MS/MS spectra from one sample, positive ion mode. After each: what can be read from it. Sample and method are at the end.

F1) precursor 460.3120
87.0443 <69>(C4H7O2+) 89.0599 <1000>(C4H9O2+) 107.0702 <23> 122.0712 <86> 131.0706 <26> 133.0861 <908>(C6H13O3+) 177.1125 <326>(C8H17O4+) 221.1391 <22> 327.2012 <21> 371.2274 <59>(C16H35O9+) 415.2546 <398>(C18H39O10+) 447.3465 <52> 460.3121 <122>(C20H46NO10+ precursor)
Annotation: [M+NH4]+ of C20H42O10; best candidate, uncertain: PEG-10EO, CCOCCOCCOCCOCCOCCOCCOCCOCCOCCO. Class: Organooxygen compounds. (p = 0.54). Eluted at 3.8 min.
Candidates for C20H42O10 [M+NH4]+, with the chance of each: PEG-10EO, CCOCCOCCOCCOCCOCCOCCOCCOCCOCCO: 54%; none of these: 46%

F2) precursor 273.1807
96.0809 <57>(C6H10N+) 111.0443 <91>(C6H7O2+) 114.0916 <1000>(C6H12NO+) 115.0755 <54>(C6H11O2+) 128.0708 <27> 129.0549 <42>(C6H9O3+) 131.1180 <47>(C6H15N2O+) 143.0706 <25> 161.0812 <27> 201.1100 <187> 206.1180 <45>(C12H16NO2+) 224.1287 <78>(C12H18NO3+) 241.1552 <196>(C12H21N2O3+) 273.1769 <93>
Annotation: Likely formula C13H24N2O4 ([M+H]+, ion C13H25N2O4+). Class: Fatty Acyls. (p = 0.99). Eluted at 3.8 min.
Candidates for C13H24N2O4 [M+H]+, with the chance of each: NC(=O)CCCCCNC(=O)CCCCCC(=O)O (in silico): 7%; COC(=O)CCCCC(=O)NCCCCCC(N)=O (in silico): 5%; none of these: 88%

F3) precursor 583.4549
96.0809 <21>(C6H10N+) 100.1122 <239>(C6H14N+) 114.0915 <235>(C6H12NO+) 128.0710 <25>(C6H10NO2+) 139.0869 <17>(C7H11N2O+) 182.1542 <38>(C11H20NO+) 206.1177 <23>(C12H16NO2+) 209.1652 <161>(C12H21N2O+) 210.1492 <127>(C12H20NO2+) 224.1284 <21>(C12H18NO3+) 226.1918 <29>(C12H24N3O+) 227.1757 <26>(C12H23N2O2+) 241.1551 <34>(C12H21N2O3+) 326.2797 <17>(C18H36N3O2+) 336.2285 <26>(C18H30N3O3+) 343.3081 <60> 357.2866 <75>(C18H37N4O3+) 435.3332 <27>(C24H43N4O3+) 453.3447 <45>(C24H45N4O4+) 565.4444 <33>(C30H57N6O4+) 566.4297 <22>(C30H56N5O5+) 583.4552 <1000>(C30H59N6O5+ precursor)
Annotation: Likely formula C30H58N6O5 ([M+H]+, ion C30H59N6O5+). (p = 0.86). Eluted at 3.8 min.

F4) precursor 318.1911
93.8806 <261> 111.0450 <339>(C6H7O2+) 113.0597 <260>(C6H9O2+) 114.0916 <1000> 132.0070 <246> 155.1067 <237>(C9H15O2+) 237.1122 <463>(C13H17O4+) 241.1562 <365> 265.1053 <344> 272.0927 <329>
Annotation: The ion is C15H28NO6+. A better scan would help confirm this. (p = 0.93). Eluted at 3.9 min.

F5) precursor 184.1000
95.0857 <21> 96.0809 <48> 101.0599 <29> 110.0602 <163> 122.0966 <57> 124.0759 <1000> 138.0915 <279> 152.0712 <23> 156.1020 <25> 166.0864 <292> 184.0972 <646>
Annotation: No annotation. Eluted at 3.9 min.

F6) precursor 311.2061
87.0443 <26> 89.0599 <1000>(C4H9O2+) 103.0753 <74>(C5H11O2+) 107.0704 <79>(C4H11O3+) 117.0912 <38> 133.0861 <518>(C6H13O3+) 147.1023 <42>(C7H15O3+) 151.0966 <50>(C6H15O4+) 159.0802 <28> 177.1123 <100>(C8H17O4+) 195.1231 <344>(C8H19O5+) 201.0912 <27> 219.1002 <23> 247.0971 <33> 253.1643 <54>(C11H25O6+) 265.1085 <26> 293.1009 <47> 311.2058 <61>(C14H31O7+ precursor)
Annotation: Likely formula C14H30O7 ([M+H]+, ion C14H31O7+). Class: Organooxygen compounds. (p = 0.83). Eluted at 3.9 min.

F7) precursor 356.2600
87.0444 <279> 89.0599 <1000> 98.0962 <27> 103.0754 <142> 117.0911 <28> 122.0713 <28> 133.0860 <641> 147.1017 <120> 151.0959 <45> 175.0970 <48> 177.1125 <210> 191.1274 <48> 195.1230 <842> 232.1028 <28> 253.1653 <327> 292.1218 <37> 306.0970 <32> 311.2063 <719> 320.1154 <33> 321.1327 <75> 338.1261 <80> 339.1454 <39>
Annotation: By mass alone: 147.1017 C7H15O3+, 133.0860 C6H13O3+, 103.0754 C5H11O2+, 89.0599 C4H9O2+, 87.0444 C4H7O2+. Eluted at 3.9 min.

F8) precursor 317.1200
93.0699 <13>(C7H9+) 95.0491 <14>(C6H7O+) 97.0645 <13>(C6H9O+) 105.0701 <21>(C8H9+) 109.0651 <18>(C7H9O+) 123.0804 <13>(C8H11O+) 131.0858 <13>(C10H11+) 147.0797 <12>(C10H11O+) 161.0957 <13>(C11H13O+) 165.0922 <12> 171.1171 <12> 173.0971 <18>(C12H13O+) 175.0752 <12>(C11H11O2+) 183.1179 <18> 193.1827 <12> 197.1336 <12> 225.1268 <12> 245.1007 <106>(C9H18NaO6+) 259.1158 <23>(C10H20NaO6+) 285.0939 <45>(C11H18NaO7+) 299.0998 <23> 317.1208 <1000>(C12H22NaO8+ precursor)
Annotation: Tentative composition C12H22NaO8+. A better scan would help confirm this. (p = 0.57). Eluted at 4.0 min.

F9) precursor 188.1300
79.0545 <35> 83.0858 <71>(C6H11+) 93.0702 <33> 97.1013 <190>(C7H13+) 107.0857 <264>(C8H11+) 109.1015 <21> 110.0680 <24> 114.0913 <148>(C6H12NO+) 118.0652 <98>(C8H8N+) 124.1121 <98>(C8H14N+) 125.0963 <340>(C8H13O+) 132.0814 <81> 135.0807 <255>(C9H11O+) 142.1231 <202>(C8H16NO+) 152.1071 <60>(C9H14NO+) 153.0911 <206>(C9H13O2+) 159.0684 <26> 160.0758 <267> 170.0606 <65> 170.1179 <1000>(C9H16NO2+) 171.1023 <35> 188.1280 <38>(C9H18NO3+ precursor)
Annotation: Likely formula C9H17NO3 ([M+H]+, ion C9H18NO3+). (p = 0.90). Eluted at 4.0 min.
Candidates for C9H17NO3 [M+H]+, with the chance of each: 8-amino-7-oxononanoic acid, CC(N)C(=O)CCCCCC(=O)O: 6%; 9-amino-9-oxononanoic acid, NC(=O)CCCCCCCC(=O)O: 6%; none of these: 88%

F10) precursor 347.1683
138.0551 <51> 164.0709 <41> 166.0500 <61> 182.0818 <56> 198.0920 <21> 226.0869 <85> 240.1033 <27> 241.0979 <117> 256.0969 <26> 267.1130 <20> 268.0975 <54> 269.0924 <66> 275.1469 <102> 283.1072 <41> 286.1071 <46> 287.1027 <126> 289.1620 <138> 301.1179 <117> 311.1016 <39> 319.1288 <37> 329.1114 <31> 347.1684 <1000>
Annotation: The ion is C14H28NaO8+. This ion alone may not settle the call. Eluted at 4.0 min.

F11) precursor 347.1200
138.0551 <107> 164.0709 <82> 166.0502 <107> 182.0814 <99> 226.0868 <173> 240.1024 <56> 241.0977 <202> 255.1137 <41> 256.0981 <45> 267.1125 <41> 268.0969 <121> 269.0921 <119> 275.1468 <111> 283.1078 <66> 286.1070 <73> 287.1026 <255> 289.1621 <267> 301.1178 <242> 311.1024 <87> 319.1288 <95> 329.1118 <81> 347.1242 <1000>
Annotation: Probably not a sample metabolite as such: calcium adduct ion, CaC17H24N2OCl+. (p = 0.52). Eluted at 4.0 min.

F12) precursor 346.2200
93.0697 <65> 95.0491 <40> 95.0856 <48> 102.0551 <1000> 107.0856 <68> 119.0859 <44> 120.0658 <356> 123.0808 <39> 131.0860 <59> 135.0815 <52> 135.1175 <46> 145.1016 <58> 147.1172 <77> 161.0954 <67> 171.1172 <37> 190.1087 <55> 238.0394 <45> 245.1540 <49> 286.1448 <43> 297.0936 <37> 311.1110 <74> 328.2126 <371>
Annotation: By mass alone: 147.1172 C11H15+, 145.1016 C11H13+, 131.0860 C10H11+, 120.0658 C4H10NO3+, 107.0856 C8H11+, 102.0551 C4H8NO2+, 93.0697 C7H9+. Eluted at 4.1 min.

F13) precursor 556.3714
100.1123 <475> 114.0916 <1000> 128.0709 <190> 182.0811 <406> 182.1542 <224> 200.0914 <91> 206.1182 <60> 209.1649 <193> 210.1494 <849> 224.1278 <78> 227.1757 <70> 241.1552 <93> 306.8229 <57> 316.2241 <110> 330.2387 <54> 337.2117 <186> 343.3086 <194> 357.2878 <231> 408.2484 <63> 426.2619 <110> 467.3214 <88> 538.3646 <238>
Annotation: By mass alone: 128.0709 C6H10NO2+, 114.0916 C6H12NO+, 100.1123 C6H14N+. Eluted at 4.1 min.

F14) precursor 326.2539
89.0599 <605>(C4H9O2+) 101.0600 <82>(C5H9O2+) 103.0755 <777>(C5H11O2+) 107.0705 <98>(C4H11O3+) 117.0546 <31> 117.0913 <208>(C6H13O2+) 147.1018 <331>(C7H15O3+) 161.1173 <282>(C8H17O3+) 165.1128 <150>(C7H17O4+) 175.1334 <33> 205.1445 <48> 219.1607 <32> 223.1546 <184>(C10H23O5+) 262.1095 <46> 266.1028 <46> 280.1176 <31> 280.1555 <84> 281.1960 <1000>(C13H29O6+) 290.1065 <37> 308.1150 <150> 308.1508 <68> 309.1333 <35>
Annotation: Tentative composition C15H36NO6+. (p = 0.59). Eluted at 4.1 min.

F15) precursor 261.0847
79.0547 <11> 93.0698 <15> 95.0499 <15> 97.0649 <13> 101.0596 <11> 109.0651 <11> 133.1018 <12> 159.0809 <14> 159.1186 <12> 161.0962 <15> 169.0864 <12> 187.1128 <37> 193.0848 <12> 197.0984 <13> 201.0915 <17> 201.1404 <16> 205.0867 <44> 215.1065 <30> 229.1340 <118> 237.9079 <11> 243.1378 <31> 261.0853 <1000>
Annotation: The ion is C11H14N2NaO4+. This ion alone may not settle the call. Eluted at 4.2 min.

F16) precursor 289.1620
257.1363 <226>(C11H22NaO5+) 271.1065 <19> 271.1519 <651>(C12H24NaO5+) 289.1623 <1000>(C12H26NaO6+ precursor)
Annotation: [M+Na]+ of C12H26O6; a weak lead is 2,5,8,11,14,17-Hexaoxaoctadecane, COCCOCCOCCOCCOCCOC or something close to it. This ion alone may not settle the call. (p = 0.59). Eluted at 4.2 min.

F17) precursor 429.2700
87.0442 <63>(C4H7O2+) 89.0599 <1000>(C4H9O2+) 107.0704 <36> 133.0861 <580>(C6H13O3+) 177.1127 <134>(C8H17O4+) 327.2030 <21> 371.2276 <58>(C16H35O9+) 411.1153 <69>
Annotation: Likely formula C19H40O10 ([M+H]+, ion C19H41O10+). Class: Organooxygen compounds. (p = 0.85). Eluted at 4.2 min.
Candidates for C19H40O10 [M+H]+, with the chance of each: CC(O)COCCOCCOCCOCCOCCOCCOCCOCCO: 13%; CC(CO)OCCOCCOCCOCCOCCOCCOCCOCCO (in silico): 6%; OCCCOCCOCCOCCOCCOCCOCCOCCOCCO (in silico): 4%; nonaethylene glycol monomethyl ether, COCCOCCOCCOCCOCCOCCOCCOCCOCCO: 4%; none of these: 73%

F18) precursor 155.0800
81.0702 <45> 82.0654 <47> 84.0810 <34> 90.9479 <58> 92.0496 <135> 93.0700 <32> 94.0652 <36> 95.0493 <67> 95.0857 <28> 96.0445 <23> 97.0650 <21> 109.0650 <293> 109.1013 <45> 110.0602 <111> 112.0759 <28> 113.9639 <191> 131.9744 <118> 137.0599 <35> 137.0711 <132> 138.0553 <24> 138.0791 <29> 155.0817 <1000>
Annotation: Likely formula C7H10N2O2 ([M+H]+, ion C7H11N2O2+). Eluted at 4.2 min.

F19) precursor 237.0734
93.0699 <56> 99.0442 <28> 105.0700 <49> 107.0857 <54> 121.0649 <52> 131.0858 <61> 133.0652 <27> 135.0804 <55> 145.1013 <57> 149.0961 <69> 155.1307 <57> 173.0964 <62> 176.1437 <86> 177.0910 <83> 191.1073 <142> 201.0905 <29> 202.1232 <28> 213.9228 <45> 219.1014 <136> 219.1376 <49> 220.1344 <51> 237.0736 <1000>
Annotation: The ion is C10H14NaO5+. This ion alone may not settle the call. Eluted at 4.2 min.

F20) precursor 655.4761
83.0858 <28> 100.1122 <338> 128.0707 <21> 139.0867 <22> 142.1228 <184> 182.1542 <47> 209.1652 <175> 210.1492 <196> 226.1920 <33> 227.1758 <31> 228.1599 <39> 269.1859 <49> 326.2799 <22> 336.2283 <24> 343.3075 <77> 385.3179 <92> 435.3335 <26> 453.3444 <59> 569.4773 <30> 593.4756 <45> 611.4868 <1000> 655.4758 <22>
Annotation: Mass differences fit CO2 to 611.4868. By mass alone: 142.1228 C8H16NO+, 100.1122 C6H14N+. Eluted at 4.3 min.

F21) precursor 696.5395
100.0757 <12>(C5H10NO+) 100.1122 <215>(C6H14N+) 111.0441 <16>(C6H7O2+) 128.0708 <35>(C6H10NO2+) 139.0868 <14>(C7H11N2O+) 182.1542 <58>(C11H20NO+) 209.1650 <168>(C12H21N2O+) 210.1492 <263>(C12H20NO2+) 226.1926 <33> 227.1765 <47>(C12H23N2O2+) 326.2802 <32>(C18H36N3O2+) 336.2300 <30> 337.2135 <29> 343.3077 <50>(C18H39N4O2+) 435.3343 <31>(C24H43N4O3+) 453.3454 <60> 470.3717 <48> 569.4770 <35> 580.4036 <12> 678.5271 <38>(C36H68N7O5+) 679.5126 <50>(C36H67N6O6+) 696.5395 <1000>(C36H70N7O6+ precursor)
Annotation: Tentative composition C36H70N7O6+. (p = 0.68). Eluted at 4.4 min.

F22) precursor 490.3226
87.0442 <78>(C4H7O2+) 89.0599 <1000>(C4H9O2+) 103.0756 <25> 107.0705 <23> 131.0705 <24> 133.0861 <733>(C6H13O3+) 177.1124 <221>(C8H17O4+) 221.1389 <42>(C10H21O5+) 239.1487 <21> 283.1748 <32> 327.2004 <21> 371.2292 <27> 415.2542 <162>(C18H39O10+ from *OCCOCCOCCOCCOCCOCCOCCOCCOCCO) 447.3478 <33> 473.2953 <52>(C21H45O11+)
Annotation: [M+NH4]+ of C21H44O11, probably COCCOCCOCCOCCOCCOCCOCCOCCOCCOCCO. (p = 0.72). Eluted at 4.4 min.
Candidates for C21H44O11 [M+NH4]+, with the chance of each: COCCOCCOCCOCCOCCOCCOCCOCCOCCOCCO: 72%; none of these: 28%

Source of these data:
Sample origin: Pseudo-nitzschia delicatissima
Instrument: Q-Exactive
Study design: Untargeted metabolomics of dissolved organic matter from cultures of five Pseudo-nitzschia species and from coastal seawater samples. Cultures were sampled as filtered (DOM) or unfiltered material, alongside culture medium and procedure blanks.
Sample: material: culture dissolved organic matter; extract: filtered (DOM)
Data set: Pseudonitzschia Metabolomes
Keywords: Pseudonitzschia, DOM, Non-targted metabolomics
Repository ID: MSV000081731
